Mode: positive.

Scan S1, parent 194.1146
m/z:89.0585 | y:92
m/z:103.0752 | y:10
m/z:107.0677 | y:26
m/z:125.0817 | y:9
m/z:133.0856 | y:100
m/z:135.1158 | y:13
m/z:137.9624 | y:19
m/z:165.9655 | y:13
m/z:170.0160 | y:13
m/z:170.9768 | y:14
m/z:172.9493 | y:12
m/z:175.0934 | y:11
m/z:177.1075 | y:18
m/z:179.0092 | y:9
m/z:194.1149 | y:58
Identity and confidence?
By mass alone: 135.1158 C10H15+, 89.0585 C4H9O2+. Observed at 1.5 min.

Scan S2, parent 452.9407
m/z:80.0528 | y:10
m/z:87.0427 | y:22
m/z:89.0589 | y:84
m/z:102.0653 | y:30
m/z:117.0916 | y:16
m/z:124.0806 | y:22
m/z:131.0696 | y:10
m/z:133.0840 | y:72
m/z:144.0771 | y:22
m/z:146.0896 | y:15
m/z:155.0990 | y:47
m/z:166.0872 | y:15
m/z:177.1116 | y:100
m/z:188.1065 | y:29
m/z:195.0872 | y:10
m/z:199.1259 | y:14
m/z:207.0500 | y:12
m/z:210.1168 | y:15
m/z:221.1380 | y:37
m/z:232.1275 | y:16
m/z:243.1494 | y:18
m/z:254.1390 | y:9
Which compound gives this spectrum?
By mass alone: 117.0916 C6H13O2+, 102.0653 C3H8N3O+, 89.0589 C4H9O2+. Observed at 3.7 min.

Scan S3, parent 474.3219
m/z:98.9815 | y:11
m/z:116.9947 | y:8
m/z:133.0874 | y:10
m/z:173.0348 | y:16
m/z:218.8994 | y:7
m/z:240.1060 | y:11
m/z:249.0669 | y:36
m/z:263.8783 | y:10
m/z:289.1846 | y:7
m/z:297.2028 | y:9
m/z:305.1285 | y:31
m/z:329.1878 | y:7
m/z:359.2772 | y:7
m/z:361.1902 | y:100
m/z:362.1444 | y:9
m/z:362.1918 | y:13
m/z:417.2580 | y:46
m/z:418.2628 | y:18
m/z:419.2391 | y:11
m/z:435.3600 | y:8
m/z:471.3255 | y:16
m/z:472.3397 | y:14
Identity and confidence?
Tentative composition C29H46O3P+. What was isolated is the M+1 isotope of that ion. Estimated probability 0.70. Observed at 8.4 min.

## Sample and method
Organism: Homo sapiens
Acquired on: maXis
Study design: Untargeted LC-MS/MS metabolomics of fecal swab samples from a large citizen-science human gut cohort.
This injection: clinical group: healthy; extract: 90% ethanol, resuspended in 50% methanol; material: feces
Data set: AmericanGut3K dataset
Accession: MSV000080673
